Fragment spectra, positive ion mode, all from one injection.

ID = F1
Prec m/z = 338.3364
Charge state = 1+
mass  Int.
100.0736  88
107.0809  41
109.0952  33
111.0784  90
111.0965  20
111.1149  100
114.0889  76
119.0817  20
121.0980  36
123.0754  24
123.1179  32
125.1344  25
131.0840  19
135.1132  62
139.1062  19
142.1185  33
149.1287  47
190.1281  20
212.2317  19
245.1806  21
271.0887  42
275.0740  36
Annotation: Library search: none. No confident formula. By mass alone: 131.0840 C10H11+. Retention 10.5 min. Collision energy 24.6.

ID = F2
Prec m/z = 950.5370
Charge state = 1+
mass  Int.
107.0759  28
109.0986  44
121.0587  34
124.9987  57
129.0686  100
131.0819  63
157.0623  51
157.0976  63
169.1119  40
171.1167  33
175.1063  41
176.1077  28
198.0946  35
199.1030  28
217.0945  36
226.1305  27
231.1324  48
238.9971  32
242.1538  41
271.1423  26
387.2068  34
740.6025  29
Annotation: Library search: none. No confident formula. By mass alone: 129.0686 C10H9+. Retention 10.5 min. Collision energy 74.

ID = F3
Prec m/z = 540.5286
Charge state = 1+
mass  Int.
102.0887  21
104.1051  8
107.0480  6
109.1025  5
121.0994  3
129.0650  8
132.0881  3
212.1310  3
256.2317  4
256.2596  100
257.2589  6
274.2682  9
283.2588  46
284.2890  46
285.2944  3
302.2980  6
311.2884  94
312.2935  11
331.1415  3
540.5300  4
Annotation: Ion formula C34H70NO3+; adduct and structure open. A better scan would help confirm this. Some main peaks are unassigned, so the spectrum may be mixed. Retention 10.5 min. Collision energy 41.

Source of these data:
Organism or sample type: Homo sapiens
Instrument: Agilent 6550 QTOF
Material: follicular fluid
Clinical group: unexplained infertility
Method: RPLC positive mode
Run details: sample source: Follicular fluid; fertility status: UI
Data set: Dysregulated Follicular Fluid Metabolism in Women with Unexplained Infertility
